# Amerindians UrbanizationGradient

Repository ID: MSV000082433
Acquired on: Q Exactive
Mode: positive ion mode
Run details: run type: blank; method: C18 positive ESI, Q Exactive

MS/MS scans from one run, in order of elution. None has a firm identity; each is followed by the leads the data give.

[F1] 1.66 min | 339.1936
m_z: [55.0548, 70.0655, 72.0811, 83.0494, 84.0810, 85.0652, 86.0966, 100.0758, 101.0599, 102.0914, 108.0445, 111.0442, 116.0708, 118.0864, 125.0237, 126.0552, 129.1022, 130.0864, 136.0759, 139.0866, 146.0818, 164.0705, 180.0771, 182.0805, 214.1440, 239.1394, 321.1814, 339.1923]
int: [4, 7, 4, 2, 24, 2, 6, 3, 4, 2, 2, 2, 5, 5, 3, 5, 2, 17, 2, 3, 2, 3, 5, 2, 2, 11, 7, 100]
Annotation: Candidate ion formulas, none certain: C17H27N2O5+ (score 0.53, explains 100%). The first would be C17H26N2O5 as [M+H]+. Fragments with one fitting formula: 146.0818 C6H12NO3+, 118.0864 C5H12NO2+, 116.0708 C5H10NO2+, 86.0966 C5H12N+, 84.0810 C5H10N+, 72.0811 C4H10N+, 70.0655 C4H8N+, 55.0548 C4H7+. Possible markers: 86.0966 (leucine or isoleucine immonium), 84.0810 (lysine or pipecolate immonium), 70.0655 (proline immonium).

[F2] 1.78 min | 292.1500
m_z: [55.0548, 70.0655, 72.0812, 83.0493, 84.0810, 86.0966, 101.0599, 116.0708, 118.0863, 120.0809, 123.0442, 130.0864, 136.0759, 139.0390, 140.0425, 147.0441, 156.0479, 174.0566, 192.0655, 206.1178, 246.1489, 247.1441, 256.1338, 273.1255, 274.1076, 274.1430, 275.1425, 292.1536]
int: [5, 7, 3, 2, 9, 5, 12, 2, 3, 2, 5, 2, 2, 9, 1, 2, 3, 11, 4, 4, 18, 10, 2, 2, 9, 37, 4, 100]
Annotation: Fragments with one fitting formula: 120.0809 C8H10N+, 118.0863 C5H12NO2+, 86.0966 C5H12N+, 84.0810 C5H10N+, 72.0812 C4H10N+, 70.0655 C4H8N+, 55.0548 C4H7+. Possible markers: 84.0810 (lysine or pipecolate immonium), 70.0655 (proline immonium).

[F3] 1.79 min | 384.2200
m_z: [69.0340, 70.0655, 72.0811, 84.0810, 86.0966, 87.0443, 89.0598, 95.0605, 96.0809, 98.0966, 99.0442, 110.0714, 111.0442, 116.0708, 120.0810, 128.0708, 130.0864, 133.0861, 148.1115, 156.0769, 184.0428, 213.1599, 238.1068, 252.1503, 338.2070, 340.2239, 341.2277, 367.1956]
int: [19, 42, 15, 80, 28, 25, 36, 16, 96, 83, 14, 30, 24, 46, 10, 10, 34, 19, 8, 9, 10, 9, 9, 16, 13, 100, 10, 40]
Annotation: Precursor loses NH3 to 367.1956. Fragments with one fitting formula: 116.0708 C5H10NO2+, 98.0966 C6H12N+, 96.0809 C6H10N+, 89.0598 C4H9O2+, 87.0443 C4H7O2+, 86.0966 C5H12N+, 84.0810 C5H10N+, 70.0655 C4H8N+. Possible markers: 89.0598 (polyethylene glycol unit), 86.0966 (leucine or isoleucine immonium), 84.0810 (lysine or pipecolate immonium).

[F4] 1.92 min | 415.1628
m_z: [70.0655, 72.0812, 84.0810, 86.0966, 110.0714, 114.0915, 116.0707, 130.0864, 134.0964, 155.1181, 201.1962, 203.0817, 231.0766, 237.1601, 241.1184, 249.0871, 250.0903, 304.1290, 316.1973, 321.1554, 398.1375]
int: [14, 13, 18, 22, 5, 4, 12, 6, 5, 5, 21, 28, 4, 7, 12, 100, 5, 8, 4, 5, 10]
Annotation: Candidate ion formulas, none certain: C17H27N4O6S+ (score 0.31, explains 97%); C20H23N4O6+ (score 0.14, explains 90%). Fragments with one fitting formula: 116.0707 C5H10NO2+, 86.0966 C5H12N+, 84.0810 C5H10N+, 72.0812 C4H10N+, 70.0655 C4H8N+. Possible markers: 86.0966 (leucine or isoleucine immonium), 84.0810 (lysine or pipecolate immonium).

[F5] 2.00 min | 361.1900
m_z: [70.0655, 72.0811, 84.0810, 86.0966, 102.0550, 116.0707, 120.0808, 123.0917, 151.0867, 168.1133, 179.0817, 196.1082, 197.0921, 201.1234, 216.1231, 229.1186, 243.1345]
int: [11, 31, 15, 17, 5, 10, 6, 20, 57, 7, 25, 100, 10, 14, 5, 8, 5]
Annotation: Candidate ion formulas, none certain: C15H29N4O4S+ (score 0.09, explains 100%). Fragments with one fitting formula: 123.0917 C7H11N2+, 120.0808 C8H10N+, 116.0707 C5H10NO2+, 86.0966 C5H12N+, 84.0810 C5H10N+, 72.0811 C4H10N+, 70.0655 C4H8N+. Possible markers: 86.0966 (leucine or isoleucine immonium), 84.0810 (lysine or pipecolate immonium).

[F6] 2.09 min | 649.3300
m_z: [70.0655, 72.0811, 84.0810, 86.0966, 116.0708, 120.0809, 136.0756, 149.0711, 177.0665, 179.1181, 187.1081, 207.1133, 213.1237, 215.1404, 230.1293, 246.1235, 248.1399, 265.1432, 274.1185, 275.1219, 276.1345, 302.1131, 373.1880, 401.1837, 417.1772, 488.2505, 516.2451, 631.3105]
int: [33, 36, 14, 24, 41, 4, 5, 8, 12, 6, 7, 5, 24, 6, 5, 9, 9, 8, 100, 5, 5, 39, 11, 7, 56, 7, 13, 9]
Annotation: Fragments with one fitting formula: 116.0708 C5H10NO2+, 86.0966 C5H12N+, 84.0810 C5H10N+, 72.0811 C4H10N+, 70.0655 C4H8N+. Possible markers: 86.0966 (leucine or isoleucine immonium), 70.0655 (proline immonium).

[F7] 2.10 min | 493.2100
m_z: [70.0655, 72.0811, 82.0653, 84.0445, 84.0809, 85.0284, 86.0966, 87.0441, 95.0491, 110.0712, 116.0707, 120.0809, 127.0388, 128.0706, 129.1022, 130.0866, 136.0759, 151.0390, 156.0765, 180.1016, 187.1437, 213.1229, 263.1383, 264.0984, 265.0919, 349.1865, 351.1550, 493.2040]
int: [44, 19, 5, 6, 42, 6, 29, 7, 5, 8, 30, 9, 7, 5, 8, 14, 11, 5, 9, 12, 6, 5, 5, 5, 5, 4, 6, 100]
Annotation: Candidate ion formulas, none certain: C26H29N4O6+ (score 0.10, explains 100%). Fragments with one fitting formula: 156.0765 C6H10N3O2+, 120.0809 C8H10N+, 116.0707 C5H10NO2+, 87.0441 C4H7O2+, 86.0966 C5H12N+, 84.0809 C5H10N+, 72.0811 C4H10N+, 70.0655 C4H8N+. Possible markers: 120.0809 (phenylalanine immonium), 86.0966 (leucine or isoleucine immonium), 84.0809 (lysine or pipecolate immonium).

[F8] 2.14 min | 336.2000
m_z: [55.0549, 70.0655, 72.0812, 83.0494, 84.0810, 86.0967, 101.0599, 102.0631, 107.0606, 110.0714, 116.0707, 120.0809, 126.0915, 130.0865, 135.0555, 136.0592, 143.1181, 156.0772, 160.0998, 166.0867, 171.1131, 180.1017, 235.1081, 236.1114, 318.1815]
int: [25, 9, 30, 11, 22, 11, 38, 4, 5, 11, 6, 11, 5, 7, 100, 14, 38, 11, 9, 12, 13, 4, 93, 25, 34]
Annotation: Ion formula probably C15H30NO7+. A better scan would help confirm this.

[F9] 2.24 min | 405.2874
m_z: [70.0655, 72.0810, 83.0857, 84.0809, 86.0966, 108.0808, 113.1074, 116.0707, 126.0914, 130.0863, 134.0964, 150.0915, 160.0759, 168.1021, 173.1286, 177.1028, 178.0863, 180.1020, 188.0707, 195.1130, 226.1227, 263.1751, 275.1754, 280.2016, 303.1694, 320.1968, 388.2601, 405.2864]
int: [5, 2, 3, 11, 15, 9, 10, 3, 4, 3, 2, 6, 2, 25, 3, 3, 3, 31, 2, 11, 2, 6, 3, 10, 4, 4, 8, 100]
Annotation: Assigned ions: 180.1020 C10H14NO2+, 168.1021 C9H14NO2+. Ion formula probably C22H37N4O3+.

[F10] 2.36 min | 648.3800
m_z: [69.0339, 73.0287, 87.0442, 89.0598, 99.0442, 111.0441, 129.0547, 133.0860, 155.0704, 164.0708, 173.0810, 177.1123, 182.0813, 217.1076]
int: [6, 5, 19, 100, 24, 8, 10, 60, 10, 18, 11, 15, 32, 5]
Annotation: Ion formula probably C28H58NO15+.

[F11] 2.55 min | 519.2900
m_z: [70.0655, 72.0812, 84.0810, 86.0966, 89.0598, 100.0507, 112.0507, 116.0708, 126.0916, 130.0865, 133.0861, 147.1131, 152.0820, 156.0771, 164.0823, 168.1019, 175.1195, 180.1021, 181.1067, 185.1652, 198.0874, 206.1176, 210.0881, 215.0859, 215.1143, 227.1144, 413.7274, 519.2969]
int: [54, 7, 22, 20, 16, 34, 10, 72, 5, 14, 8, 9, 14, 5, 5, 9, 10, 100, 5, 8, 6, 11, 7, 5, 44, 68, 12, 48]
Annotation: Fragments with one fitting formula: 116.0708 C5H10NO2+, 89.0598 C4H9O2+, 86.0966 C5H12N+, 84.0810 C5H10N+, 72.0812 C4H10N+, 70.0655 C4H8N+. Possible markers: 89.0598 (polyethylene glycol unit), 86.0966 (leucine or isoleucine immonium), 84.0810 (lysine or pipecolate immonium).

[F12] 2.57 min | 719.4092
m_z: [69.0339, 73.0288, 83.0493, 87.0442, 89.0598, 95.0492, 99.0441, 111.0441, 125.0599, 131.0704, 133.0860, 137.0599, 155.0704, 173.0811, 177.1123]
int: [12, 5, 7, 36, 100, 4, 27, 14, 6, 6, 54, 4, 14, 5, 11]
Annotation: Fragments with one fitting formula: 89.0598 C4H9O2+, 87.0442 C4H7O2+, 73.0288 C3H5O2+, 69.0339 C4H5O+. Possible markers: 89.0598 (polyethylene glycol unit).

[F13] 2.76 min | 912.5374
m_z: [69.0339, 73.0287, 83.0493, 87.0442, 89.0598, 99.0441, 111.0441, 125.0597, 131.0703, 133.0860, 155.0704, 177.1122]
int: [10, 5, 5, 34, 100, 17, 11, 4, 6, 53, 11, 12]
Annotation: Fragments with one fitting formula: 89.0598 C4H9O2+, 87.0442 C4H7O2+. Possible markers: 89.0598 (polyethylene glycol unit).

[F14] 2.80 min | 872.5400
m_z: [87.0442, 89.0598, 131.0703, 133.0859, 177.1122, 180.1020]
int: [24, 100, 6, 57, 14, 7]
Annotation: Likely OCCOCCOCCOCCOCCOCCOCCOCCOCCOCCOCCOCCOCCOCCOCCOCCOCCOCCOCCO (C38H78O20, [M+NH4]+). Likely class: Organooxygen compounds.
Structure candidates for C38H78O20 [M+NH4]+, most likely first: OCCOCCOCCOCCOCCOCCOCCOCCOCCOCCOCCOCCOCCOCCOCCOCCOCCOCCOCCO 73%; something else 27%

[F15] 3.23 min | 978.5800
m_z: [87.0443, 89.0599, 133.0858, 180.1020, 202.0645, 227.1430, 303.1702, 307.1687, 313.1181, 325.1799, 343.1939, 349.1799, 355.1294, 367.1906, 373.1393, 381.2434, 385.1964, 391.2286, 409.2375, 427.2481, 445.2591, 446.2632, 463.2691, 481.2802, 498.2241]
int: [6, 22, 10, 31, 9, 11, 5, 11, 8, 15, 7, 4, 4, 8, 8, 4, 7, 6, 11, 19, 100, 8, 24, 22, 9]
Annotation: Fragments with one fitting formula: 89.0599 C4H9O2+, 87.0443 C4H7O2+. Possible markers: 89.0599 (polyethylene glycol unit).

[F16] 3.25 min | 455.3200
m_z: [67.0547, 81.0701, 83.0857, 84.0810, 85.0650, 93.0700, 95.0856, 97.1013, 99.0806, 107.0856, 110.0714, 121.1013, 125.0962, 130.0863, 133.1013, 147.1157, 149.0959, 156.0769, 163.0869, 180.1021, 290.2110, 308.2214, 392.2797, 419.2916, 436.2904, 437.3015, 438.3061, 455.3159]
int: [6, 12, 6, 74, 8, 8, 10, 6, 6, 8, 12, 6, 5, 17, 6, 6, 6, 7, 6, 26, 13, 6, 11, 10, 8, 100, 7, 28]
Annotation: Fragments with one fitting formula: 107.0856 C8H11+, 97.1013 C7H13+, 95.0856 C7H11+, 93.0700 C7H9+, 84.0810 C5H10N+, 83.0857 C6H11+, 81.0701 C6H9+, 67.0547 C5H7+. Possible markers: 84.0810 (lysine or pipecolate immonium).

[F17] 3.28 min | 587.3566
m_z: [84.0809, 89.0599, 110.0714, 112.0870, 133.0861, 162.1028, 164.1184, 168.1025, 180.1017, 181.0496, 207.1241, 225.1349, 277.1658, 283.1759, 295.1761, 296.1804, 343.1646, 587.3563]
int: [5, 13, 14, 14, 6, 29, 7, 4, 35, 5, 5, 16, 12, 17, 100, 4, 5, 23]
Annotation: Fragments with one fitting formula: 89.0599 C4H9O2+, 84.0809 C5H10N+.

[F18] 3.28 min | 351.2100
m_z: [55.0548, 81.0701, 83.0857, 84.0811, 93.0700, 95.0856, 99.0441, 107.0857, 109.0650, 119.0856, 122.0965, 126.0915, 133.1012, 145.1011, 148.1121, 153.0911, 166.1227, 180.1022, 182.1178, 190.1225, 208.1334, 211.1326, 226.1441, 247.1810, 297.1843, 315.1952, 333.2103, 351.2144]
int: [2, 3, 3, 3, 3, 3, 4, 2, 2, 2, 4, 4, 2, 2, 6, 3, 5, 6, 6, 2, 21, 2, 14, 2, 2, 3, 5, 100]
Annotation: Fragments with one fitting formula: 148.1121 C10H14N+, 122.0965 C8H12N+, 107.0857 C8H11+, 95.0856 C7H11+, 93.0700 C7H9+, 84.0811 C5H10N+, 83.0857 C6H11+, 81.0701 C6H9+.

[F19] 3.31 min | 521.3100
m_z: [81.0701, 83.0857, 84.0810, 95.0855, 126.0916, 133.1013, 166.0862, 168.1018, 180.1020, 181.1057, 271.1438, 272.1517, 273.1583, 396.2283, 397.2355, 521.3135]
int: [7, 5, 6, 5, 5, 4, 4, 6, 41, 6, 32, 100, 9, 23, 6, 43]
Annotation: Fragments with one fitting formula: 84.0810 C5H10N+, 81.0701 C6H9+.
